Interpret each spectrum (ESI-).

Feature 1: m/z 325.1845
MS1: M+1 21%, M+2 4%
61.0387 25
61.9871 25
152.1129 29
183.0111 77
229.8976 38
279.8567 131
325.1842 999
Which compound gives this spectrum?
Best ion formula, uncertain: C18H29O3S-. A better scan would help confirm this. It comes off at 39.5 min. CE 30.

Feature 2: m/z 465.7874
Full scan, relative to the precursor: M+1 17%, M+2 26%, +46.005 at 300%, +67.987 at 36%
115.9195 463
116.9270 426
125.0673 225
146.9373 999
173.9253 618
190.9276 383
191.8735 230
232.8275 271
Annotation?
Reads as inorganic or metal-containing ion. It comes off at 39.7 min. CE 30.

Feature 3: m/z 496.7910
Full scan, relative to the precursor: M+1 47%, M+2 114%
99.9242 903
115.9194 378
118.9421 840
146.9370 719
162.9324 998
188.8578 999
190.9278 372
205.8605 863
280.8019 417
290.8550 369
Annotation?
Reads as inorganic or metal-containing ion. It comes off at 39.7 min. CE 30.

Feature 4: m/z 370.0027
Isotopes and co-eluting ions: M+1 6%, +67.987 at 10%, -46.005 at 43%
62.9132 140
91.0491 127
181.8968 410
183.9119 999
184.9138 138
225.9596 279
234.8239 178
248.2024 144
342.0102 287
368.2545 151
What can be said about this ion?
Reads as inorganic or metal-containing ion. It comes off at 39.8 min. CE 30.

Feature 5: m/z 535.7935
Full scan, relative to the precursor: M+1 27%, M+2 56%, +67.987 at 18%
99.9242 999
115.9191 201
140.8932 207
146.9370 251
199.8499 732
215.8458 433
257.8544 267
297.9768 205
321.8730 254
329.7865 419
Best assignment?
Reads as inorganic or metal-containing ion. It comes off at 40.0 min. CE 30.

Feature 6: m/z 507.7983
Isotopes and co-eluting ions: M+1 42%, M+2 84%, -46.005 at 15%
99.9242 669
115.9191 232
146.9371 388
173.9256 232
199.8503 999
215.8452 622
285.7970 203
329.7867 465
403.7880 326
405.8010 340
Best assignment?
Reads as inorganic or metal-containing ion. It comes off at 40.0 min. CE 30.

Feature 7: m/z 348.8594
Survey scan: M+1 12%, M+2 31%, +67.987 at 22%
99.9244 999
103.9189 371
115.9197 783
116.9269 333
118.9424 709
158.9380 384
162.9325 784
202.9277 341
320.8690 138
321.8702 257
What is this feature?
Reads as inorganic or metal-containing ion. It comes off at 40.0 min. CE 30.

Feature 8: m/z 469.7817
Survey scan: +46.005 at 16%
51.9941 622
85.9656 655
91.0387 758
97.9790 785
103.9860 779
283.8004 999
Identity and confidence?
Reads as inorganic or metal-containing ion. It comes off at 40.1 min. CE 30.

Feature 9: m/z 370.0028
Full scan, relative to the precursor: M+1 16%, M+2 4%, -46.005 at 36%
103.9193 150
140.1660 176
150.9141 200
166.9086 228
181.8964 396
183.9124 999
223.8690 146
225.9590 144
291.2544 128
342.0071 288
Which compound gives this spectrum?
Reads as inorganic or metal-containing ion. It comes off at 41.0 min. CE 30.

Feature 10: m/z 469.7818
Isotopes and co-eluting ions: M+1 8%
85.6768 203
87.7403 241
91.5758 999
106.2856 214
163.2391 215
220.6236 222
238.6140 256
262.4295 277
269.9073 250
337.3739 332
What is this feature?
Reads as inorganic or metal-containing ion. A better scan would help confirm this. It comes off at 41.1 min. CE 30.

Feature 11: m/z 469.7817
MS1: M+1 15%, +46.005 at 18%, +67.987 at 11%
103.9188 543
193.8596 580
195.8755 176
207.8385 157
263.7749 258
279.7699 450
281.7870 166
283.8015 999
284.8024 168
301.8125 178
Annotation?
Reads as inorganic or metal-containing ion. It comes off at 41.4 min. CE 30.

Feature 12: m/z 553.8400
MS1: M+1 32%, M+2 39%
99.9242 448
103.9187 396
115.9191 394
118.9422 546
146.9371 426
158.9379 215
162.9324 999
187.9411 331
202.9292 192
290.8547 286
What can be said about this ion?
Reads as inorganic or metal-containing ion. It comes off at 41.4 min. CE 30.

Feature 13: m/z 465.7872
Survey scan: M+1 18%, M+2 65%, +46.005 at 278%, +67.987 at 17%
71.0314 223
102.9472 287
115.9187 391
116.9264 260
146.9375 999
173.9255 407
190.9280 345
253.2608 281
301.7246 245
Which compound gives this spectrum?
Reads as inorganic or metal-containing ion. It comes off at 41.4 min. CE 30.

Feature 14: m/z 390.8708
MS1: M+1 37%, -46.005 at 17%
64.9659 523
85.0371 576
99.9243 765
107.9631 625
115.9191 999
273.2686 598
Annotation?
Reads as inorganic or metal-containing ion. It comes off at 41.5 min. CE 30.

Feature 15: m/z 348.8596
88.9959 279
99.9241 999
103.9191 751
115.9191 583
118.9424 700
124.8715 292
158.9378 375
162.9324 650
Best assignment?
Reads as inorganic or metal-containing ion. It comes off at 41.5 min. CE 30.

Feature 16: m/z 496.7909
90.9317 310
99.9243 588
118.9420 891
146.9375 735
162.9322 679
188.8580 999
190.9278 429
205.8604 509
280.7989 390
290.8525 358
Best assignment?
Reads as inorganic or metal-containing ion. It comes off at 41.6 min. CE 30.

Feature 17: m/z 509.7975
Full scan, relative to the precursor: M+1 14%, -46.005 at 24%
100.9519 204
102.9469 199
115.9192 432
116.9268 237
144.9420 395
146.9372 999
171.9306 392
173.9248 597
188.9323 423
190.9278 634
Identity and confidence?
Reads as inorganic or metal-containing ion. It comes off at 41.6 min. CE 30.

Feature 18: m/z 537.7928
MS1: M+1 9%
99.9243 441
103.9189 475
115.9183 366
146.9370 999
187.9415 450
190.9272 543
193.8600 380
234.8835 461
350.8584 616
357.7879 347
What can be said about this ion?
Reads as inorganic or metal-containing ion. It comes off at 41.6 min. CE 30.

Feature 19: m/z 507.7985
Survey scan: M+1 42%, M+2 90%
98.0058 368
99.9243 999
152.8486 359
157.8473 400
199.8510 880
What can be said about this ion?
Reads as inorganic or metal-containing ion. It comes off at 41.6 min. CE 30.

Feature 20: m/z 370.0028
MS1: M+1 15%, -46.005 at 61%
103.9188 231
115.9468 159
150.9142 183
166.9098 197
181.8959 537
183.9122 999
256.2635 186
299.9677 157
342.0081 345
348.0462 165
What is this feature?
Reads as inorganic or metal-containing ion. It comes off at 41.6 min. CE 30.

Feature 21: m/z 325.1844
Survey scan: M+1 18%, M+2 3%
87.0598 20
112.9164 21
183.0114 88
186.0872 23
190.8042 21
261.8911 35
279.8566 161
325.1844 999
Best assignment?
Best ion formula, uncertain: C18H29O3S-. A better scan would help confirm this. It comes off at 42.3 min. CE 30.

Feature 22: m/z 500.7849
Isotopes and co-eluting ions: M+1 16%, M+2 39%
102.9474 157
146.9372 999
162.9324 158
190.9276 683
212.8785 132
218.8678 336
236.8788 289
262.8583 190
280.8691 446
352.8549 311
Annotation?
Reads as inorganic or metal-containing ion. It comes off at 42.4 min. CE 30.

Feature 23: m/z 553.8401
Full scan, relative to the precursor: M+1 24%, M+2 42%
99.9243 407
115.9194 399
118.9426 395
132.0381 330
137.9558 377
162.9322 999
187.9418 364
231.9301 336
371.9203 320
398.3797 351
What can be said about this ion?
Reads as inorganic or metal-containing ion. It comes off at 42.4 min. CE 30.

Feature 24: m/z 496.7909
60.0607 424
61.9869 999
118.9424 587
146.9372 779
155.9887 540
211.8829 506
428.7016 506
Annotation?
Reads as inorganic or metal-containing ion. It comes off at 42.4 min. CE 30.

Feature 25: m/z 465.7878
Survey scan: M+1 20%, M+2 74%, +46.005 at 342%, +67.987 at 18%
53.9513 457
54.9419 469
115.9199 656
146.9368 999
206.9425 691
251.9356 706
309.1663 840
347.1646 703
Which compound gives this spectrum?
Reads as inorganic or metal-containing ion. It comes off at 42.4 min. CE 30.

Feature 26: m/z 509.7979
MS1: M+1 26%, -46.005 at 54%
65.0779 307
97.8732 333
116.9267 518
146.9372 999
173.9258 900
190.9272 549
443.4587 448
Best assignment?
Reads as inorganic or metal-containing ion. It comes off at 42.4 min. CE 30.

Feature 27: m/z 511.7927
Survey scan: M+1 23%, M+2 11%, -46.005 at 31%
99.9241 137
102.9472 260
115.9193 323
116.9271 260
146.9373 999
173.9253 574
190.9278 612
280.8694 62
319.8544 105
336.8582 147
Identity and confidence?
Reads as inorganic or metal-containing ion. It comes off at 42.4 min. CE 30.

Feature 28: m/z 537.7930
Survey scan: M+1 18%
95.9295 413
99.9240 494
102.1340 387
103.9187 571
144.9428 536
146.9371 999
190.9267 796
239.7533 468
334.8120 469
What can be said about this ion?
Reads as inorganic or metal-containing ion. It comes off at 42.5 min. CE 30.

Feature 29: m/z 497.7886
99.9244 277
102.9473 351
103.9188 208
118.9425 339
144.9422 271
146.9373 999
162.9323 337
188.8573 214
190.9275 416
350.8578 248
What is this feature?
Reads as inorganic or metal-containing ion. It comes off at 42.5 min. CE 30.

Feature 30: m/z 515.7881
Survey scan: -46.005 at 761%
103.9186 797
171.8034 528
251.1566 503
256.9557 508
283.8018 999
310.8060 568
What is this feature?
Reads as inorganic or metal-containing ion. It comes off at 42.5 min. CE 30.

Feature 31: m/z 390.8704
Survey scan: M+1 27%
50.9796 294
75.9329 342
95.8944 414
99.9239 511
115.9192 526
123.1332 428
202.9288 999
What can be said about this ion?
Reads as inorganic or metal-containing ion. It comes off at 42.5 min. CE 30.

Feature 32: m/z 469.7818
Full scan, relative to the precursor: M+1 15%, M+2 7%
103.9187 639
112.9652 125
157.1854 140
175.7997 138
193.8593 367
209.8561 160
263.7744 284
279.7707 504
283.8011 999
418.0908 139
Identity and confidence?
Reads as inorganic or metal-containing ion. It comes off at 42.9 min. CE 30.

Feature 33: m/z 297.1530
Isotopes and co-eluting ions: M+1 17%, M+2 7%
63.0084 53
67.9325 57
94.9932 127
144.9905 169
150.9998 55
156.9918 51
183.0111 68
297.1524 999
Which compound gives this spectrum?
Ion formula C16H25O3S-; adduct and structure open. A better scan would help confirm this. It comes off at 43.4 min. CE 30.

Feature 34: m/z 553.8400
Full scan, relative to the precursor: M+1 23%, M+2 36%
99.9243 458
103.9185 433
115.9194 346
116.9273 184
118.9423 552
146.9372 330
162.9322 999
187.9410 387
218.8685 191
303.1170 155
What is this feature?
Reads as inorganic or metal-containing ion. It comes off at 43.5 min. CE 30.

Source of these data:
Species named by the depositors: Reticulitermes speratus
MS platform: Q Exactive
This injection: tissue: Queen food; organism: Reticulitermes speratus; isolate: QF_MT552
